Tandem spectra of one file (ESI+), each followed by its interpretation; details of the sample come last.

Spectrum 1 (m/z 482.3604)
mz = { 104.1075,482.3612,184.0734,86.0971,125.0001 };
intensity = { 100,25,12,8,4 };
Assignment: Likely the lipid LPC O-16:0 (C24H52NO6P, [M+H]+). Estimated probability 0.84. Retention 6.1 min.
Peak assignments: m/z 482.3612 precursor | m/z 184.0734 C5H15NO4P+ | m/z 125.0001 C2H6O4P+ | m/z 104.1075 C5H14NO+ | m/z 86.0971 C5H12N+

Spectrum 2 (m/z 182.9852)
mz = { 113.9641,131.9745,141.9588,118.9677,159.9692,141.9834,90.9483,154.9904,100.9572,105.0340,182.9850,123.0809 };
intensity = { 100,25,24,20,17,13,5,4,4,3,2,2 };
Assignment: Likely inorganic or metal-containing ion. Estimated probability 0.80. Retention 5.6 min.

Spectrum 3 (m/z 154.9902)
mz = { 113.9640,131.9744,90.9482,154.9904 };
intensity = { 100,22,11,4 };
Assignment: Likely inorganic or metal-containing ion. Estimated probability 0.80. Retention 5.6 min.

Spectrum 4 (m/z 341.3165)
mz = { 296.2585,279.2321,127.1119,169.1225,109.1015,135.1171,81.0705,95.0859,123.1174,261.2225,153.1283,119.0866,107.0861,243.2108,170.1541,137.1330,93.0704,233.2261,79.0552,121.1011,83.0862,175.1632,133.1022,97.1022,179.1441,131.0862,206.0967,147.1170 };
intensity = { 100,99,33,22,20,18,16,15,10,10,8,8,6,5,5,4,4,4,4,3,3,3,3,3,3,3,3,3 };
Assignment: Ion formula probably C20H41N2O2+. Estimated probability 0.69. Retention 6.1 min.
Peak assignments: m/z 296.2585 C18H34NO2+ (C2H7N lost) | m/z 170.1541 C10H20NO+ | m/z 169.1225 C10H17O2+ | m/z 153.1283 C10H17O+ | m/z 137.1330 C10H17+ | m/z 127.1119 C8H15O+ | m/z 123.1174 C9H15+ | m/z 119.0866 C9H11+ | m/z 109.1015 C8H13+ | m/z 107.0861 C8H11+ | m/z 95.0859 C7H11+ | m/z 81.0705 C6H9+

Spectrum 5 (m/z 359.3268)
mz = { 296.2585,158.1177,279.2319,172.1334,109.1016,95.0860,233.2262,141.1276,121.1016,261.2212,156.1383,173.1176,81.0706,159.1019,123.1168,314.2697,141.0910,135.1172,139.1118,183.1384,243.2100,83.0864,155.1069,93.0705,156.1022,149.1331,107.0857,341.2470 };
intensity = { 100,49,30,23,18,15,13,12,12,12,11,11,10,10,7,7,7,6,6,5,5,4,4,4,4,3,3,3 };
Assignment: Ion formula probably C20H43N2O3+. Estimated probability 0.67. Retention 5.6 min.
Peak assignments: m/z 314.2697 C18H36NO3+ (C2H7N lost) | m/z 296.2585 C18H34NO2+ (C2H9NO lost) | m/z 233.2262 C17H29+ | m/z 183.1384 C11H19O2+ | m/z 173.1176 C9H17O3+ | m/z 172.1334 C9H18NO2+ | m/z 159.1019 C8H15O3+ | m/z 158.1177 C8H16NO2+ | m/z 156.1383 C9H18NO+ | m/z 155.1069 C9H15O2+ | m/z 141.1276 C9H17O+ | m/z 141.0910 C8H13O2+ | m/z 139.1118 C9H15O+ | m/z 123.1168 C9H15+ | m/z 109.1016 C8H13+ | m/z 95.0860 C7H11+ | m/z 93.0705 C7H9+ | m/z 83.0864 C6H11+ | m/z 81.0706 C6H9+

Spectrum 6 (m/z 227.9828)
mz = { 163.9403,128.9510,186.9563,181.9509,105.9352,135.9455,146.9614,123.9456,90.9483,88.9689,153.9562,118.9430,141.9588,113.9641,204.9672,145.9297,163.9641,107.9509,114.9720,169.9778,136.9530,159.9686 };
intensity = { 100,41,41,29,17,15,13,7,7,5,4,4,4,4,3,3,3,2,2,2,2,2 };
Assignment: Likely inorganic or metal-containing ion. Estimated probability 0.80. Retention 5.6 min.

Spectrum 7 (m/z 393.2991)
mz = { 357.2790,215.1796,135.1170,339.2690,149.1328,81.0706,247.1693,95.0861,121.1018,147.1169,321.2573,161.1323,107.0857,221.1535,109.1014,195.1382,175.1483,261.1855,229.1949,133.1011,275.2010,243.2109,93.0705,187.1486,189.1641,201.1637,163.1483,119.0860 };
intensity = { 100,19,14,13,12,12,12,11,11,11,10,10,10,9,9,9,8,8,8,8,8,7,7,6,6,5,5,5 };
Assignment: [M+H]+ of C24H40O4; probably Deoxycholic acid, CC(CCC(=O)O)C1CCC2C3CCC4CC(O)CCC4(C)C3CC(O)C12C or a near isomer. Estimated probability 0.70. Retention 5.8 min.
Structure candidates for C24H40O4 [M+H]+, most likely first: 0.38 Deoxycholic acid, CC(CCC(=O)O)C1CCC2C3CCC4CC(O)CCC4(C)C3CC(O)C12C | 0.11 Hyodeoxycholic acid, CC(CCC(=O)O)C1CCC2C3CC(O)C4CC(O)CCC4(C)C3CCC12C | 0.11 ChenoDeoxyCholic acid, CC(CCC(=O)O)C1CCC2C3C(O)CC4CC(O)CCC4(C)C3CCC12C | 0.04 CC(CCC(=O)O)C1CCC2C3CCC4CC(O)CCC4(C)C3C(O)CC12C | 0.36 something else
Peak assignments: m/z 357.2790 C24H37O2+ (2 H2O lost) | m/z 339.2690 C24H35O+ (3 H2O lost) | m/z 275.2010 C18H27O2+ | m/z 261.1855 C17H25O2+ | m/z 247.1693 C16H23O2+ | m/z 243.2109 C18H27+ | m/z 229.1949 C17H25+ | m/z 221.1535 C14H21O2+ | m/z 215.1796 C16H23+ | m/z 201.1637 C15H21+ | m/z 195.1382 C12H19O2+ | m/z 189.1641 C14H21+ | m/z 187.1486 C14H19+ | m/z 175.1483 C13H19+ | m/z 163.1483 C12H19+ | m/z 161.1323 C12H17+ | m/z 149.1328 C11H17+ | m/z 119.0860 C9H11+ | m/z 109.1014 C8H13+ | m/z 107.0857 C8H11+ | m/z 95.0861 C7H11+ | m/z 93.0705 C7H9+ | m/z 81.0706 C6H9+

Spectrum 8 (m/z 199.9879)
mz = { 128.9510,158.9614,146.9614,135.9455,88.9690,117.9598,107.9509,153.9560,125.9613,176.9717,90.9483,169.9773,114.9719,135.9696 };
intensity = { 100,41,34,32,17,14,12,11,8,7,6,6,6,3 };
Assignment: Likely inorganic or metal-containing ion. Estimated probability 0.80. Retention 6.2 min.

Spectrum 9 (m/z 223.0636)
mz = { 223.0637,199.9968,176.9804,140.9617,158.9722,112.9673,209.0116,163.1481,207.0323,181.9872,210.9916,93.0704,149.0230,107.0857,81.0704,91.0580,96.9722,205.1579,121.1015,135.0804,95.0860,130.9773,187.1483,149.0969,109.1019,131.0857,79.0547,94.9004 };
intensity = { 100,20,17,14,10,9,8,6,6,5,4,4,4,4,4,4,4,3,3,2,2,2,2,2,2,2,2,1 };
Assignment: Low-mass fragments fit 135.0804 C9H11O+, 131.0857 C10H11+, 107.0857 C8H11+, 95.0860 C7H11+, 93.0704 C7H9+, 81.0704 C6H9+, 79.0547 C6H7+. No formula scored well. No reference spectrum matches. Retention 5.9 min.

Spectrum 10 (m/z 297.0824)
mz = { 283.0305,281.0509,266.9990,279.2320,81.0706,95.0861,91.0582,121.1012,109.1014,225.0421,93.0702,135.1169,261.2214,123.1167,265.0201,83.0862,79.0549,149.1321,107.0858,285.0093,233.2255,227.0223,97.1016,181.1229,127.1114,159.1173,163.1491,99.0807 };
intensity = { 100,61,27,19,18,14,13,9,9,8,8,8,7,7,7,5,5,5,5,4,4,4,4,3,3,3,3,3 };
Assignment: Likely metal adduct ion. A better scan would help confirm this. Estimated probability 0.78. Retention 5.9 min.

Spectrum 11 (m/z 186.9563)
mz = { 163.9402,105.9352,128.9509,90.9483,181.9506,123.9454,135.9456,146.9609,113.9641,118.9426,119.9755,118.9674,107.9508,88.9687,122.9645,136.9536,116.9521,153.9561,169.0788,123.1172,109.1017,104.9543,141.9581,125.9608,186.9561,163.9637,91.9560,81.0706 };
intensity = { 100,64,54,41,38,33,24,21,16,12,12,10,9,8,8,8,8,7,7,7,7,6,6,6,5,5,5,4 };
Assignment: Likely inorganic or metal-containing ion. Estimated probability 0.80. Retention 6.0 min.

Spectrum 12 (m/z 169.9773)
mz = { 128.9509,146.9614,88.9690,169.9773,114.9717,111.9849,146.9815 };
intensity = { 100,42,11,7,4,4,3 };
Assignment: Likely inorganic or metal-containing ion. Estimated probability 0.80. Retention 5.7 min.

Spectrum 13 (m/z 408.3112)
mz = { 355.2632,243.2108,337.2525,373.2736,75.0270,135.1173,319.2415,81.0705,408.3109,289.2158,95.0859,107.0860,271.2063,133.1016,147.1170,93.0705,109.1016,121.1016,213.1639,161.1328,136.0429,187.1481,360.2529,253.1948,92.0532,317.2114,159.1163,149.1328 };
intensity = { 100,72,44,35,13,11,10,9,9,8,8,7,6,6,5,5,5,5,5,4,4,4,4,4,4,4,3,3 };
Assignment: Tentatively 7alpha-hydroxy-3-oxo-5beta-cholan-24-oate, CC(CCC(=O)O)C1CCC2C3C(O)CC4CC(=O)CCC4(C)C3CCC12C or a related isomer (C24H38O4, [M+NH4]+). Estimated probability 0.64. Retention 5.9 min.
Structure candidates for C24H38O4 [M+NH4]+, most likely first: 0.30 Apocholic acid, CC(CCC(=O)O)C1CCC2=C3CCC4CC(O)CCC4(C)C3CC(O)C21C | 0.12 7alpha-hydroxy-3-oxo-5beta-cholan-24-oate, CC(CCC(=O)O)C1CCC2C3C(O)CC4CC(=O)CCC4(C)C3CCC12C | 0.58 something else
Peak assignments: m/z 408.3109 precursor | m/z 373.2736 C24H37O3+ (H2O + NH3 lost) | m/z 355.2632 C24H35O2+ (2 H2O + NH3 lost) | m/z 337.2525 C24H33O+ (H9NO3 lost) | m/z 243.2108 C18H27+ | m/z 213.1639 C16H21+ | m/z 187.1481 C14H19+ | m/z 161.1328 C12H17+ | m/z 109.1016 C8H13+ | m/z 107.0860 C8H11+ | m/z 95.0859 C7H11+ | m/z 93.0705 C7H9+ | m/z 81.0705 C6H9+

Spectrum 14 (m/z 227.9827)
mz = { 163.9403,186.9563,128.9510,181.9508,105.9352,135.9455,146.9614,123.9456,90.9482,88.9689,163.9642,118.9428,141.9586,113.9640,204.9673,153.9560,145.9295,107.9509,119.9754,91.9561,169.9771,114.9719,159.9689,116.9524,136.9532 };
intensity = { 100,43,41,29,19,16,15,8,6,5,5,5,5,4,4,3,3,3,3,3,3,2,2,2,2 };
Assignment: Likely inorganic or metal-containing ion. Estimated probability 0.80. Retention 6.3 min.

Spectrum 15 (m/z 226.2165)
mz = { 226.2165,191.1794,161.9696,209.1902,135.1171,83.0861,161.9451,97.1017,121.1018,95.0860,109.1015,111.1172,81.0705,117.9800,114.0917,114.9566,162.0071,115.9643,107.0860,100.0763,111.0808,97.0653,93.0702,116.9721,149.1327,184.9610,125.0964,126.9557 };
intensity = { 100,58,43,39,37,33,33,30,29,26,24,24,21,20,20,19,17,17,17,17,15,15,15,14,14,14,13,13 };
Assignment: Tentatively the lipid FA 14:1 amide (C14H27NO, [M+H]+). Estimated probability 0.54. Retention 6.1 min.
Peak assignments: m/z 226.2165 precursor | m/z 209.1902 C14H25O+ (NH3 lost) | m/z 191.1794 C14H23+ (H2O + NH3 lost) | m/z 149.1327 C11H17+ (C3H11NO lost) | m/z 125.0964 C8H13O+ | m/z 114.0917 C6H12NO+ | m/z 111.1172 C8H15+ | m/z 111.0808 C7H11O+ | m/z 109.1015 C8H13+ | m/z 107.0860 C8H11+ | m/z 100.0763 C5H10NO+ | m/z 97.1017 C7H13+ | m/z 97.0653 C6H9O+ | m/z 95.0860 C7H11+ | m/z 93.0702 C7H9+ | m/z 83.0861 C6H11+ | m/z 81.0705 C6H9+

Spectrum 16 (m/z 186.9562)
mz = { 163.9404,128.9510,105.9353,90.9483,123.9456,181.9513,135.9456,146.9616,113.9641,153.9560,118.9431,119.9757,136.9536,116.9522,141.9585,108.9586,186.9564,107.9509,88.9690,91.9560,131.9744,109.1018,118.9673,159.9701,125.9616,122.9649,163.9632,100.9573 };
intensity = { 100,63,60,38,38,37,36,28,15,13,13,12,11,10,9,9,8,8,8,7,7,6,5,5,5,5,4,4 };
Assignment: Likely inorganic or metal-containing ion. Estimated probability 0.80. Retention 5.5 min.

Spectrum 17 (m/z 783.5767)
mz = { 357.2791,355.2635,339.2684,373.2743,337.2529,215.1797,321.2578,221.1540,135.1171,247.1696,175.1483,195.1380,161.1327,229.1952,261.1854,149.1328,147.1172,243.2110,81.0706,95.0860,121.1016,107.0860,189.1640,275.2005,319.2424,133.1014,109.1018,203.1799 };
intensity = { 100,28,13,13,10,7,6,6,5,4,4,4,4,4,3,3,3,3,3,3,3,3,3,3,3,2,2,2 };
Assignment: Ion formula probably C48H79O8+. Estimated probability 0.58. Retention 5.8 min.
Structure candidates for C48H78O8 [M+H]+, most likely first: 0.08 CC(CCC(=O)O)C1CCC2C3C(O)CC4CC(OC(=O)CCC(C)C5CCC6C7C(O)CC8CC(O)CCC8(C)C7CC(O)C56C)CCC4(C)C3CCC12C | 0.03 CC(CCC(=O)OC1CCC2(C)C(C1)CC(O)C1C2CC(O)C2(C)C(C(C)CCC(=O)O)CCC12)C1CCC2C3CCC4CC(O)CCC4(C)C3CC(O)C12C | 0.89 something else
Peak assignments: m/z 373.2743 C24H37O3+ | m/z 357.2791 C24H37O2+ | m/z 355.2635 C24H35O2+ | m/z 339.2684 C24H35O+ | m/z 337.2529 C24H33O+ | m/z 321.2578 C24H33+ | m/z 247.1696 C16H23O2+ | m/z 221.1540 C14H21O2+ | m/z 215.1797 C16H23+ | m/z 175.1483 C13H19+

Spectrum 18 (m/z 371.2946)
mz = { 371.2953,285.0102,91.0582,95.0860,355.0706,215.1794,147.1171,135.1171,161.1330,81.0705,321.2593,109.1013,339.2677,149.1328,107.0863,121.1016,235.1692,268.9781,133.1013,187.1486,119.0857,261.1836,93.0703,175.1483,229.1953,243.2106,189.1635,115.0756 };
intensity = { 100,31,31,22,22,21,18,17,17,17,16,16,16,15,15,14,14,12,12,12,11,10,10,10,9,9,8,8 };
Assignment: The ion is C25H39O2+. Estimated probability 1.00. Retention 6.6 min.
Peak assignments: m/z 371.2953 precursor | m/z 321.2593 C24H33+ (CH6O2 lost) | m/z 243.2106 C18H27+ | m/z 235.1692 C15H23O2+ | m/z 229.1953 C17H25+ | m/z 215.1794 C16H23+ | m/z 189.1635 C14H21+ | m/z 187.1486 C14H19+ | m/z 175.1483 C13H19+ | m/z 161.1330 C12H17+ | m/z 149.1328 C11H17+ | m/z 119.0857 C9H11+ | m/z 115.0756 C6H11O2+ | m/z 109.1013 C8H13+ | m/z 107.0863 C8H11+ | m/z 95.0860 C7H11+ | m/z 93.0703 C7H9+ | m/z 81.0705 C6H9+

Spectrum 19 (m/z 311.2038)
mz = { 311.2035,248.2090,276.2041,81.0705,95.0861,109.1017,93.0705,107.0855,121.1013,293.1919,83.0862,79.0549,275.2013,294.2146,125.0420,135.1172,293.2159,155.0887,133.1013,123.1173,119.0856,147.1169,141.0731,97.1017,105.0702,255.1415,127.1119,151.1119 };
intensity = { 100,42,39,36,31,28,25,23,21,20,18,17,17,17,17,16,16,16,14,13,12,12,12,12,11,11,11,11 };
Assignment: Ion formula probably C18H31O2S+. This ion alone may not settle the call. Estimated probability 0.87. Retention 5.7 min.
Peak assignments: m/z 311.2035 precursor | m/z 275.2013 C18H27O2+ (H4S lost) | m/z 255.1415 C14H23O2S+ (C4H8 lost) | m/z 155.0887 C9H15S+ | m/z 151.1119 C10H15O+ | m/z 141.0731 C8H13S+ | m/z 127.1119 C8H15O+ | m/z 125.0420 C7H9S+ | m/z 123.1173 C9H15+ | m/z 119.0856 C9H11+ | m/z 109.1017 C8H13+ | m/z 107.0855 C8H11+ | m/z 105.0702 C8H9+ | m/z 97.1017 C7H13+ | m/z 95.0861 C7H11+ | m/z 93.0705 C7H9+ | m/z 83.0862 C6H11+ | m/z 81.0705 C6H9+ | m/z 79.0549 C6H7+

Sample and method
Sample origin: Mus musculus
Acquired on: Q Exactive
Sample: extract: methanol-water (4:1); material: feces; time: day 4; treatment: iron-supplemented diet (0.6% Fe); diet phase: returned to normal diet; method: C18 reverse phase, ESI positive, Q Exactive, microflow; health: healthy
Data set: 09182020 Mouse diet study microflow
MassIVE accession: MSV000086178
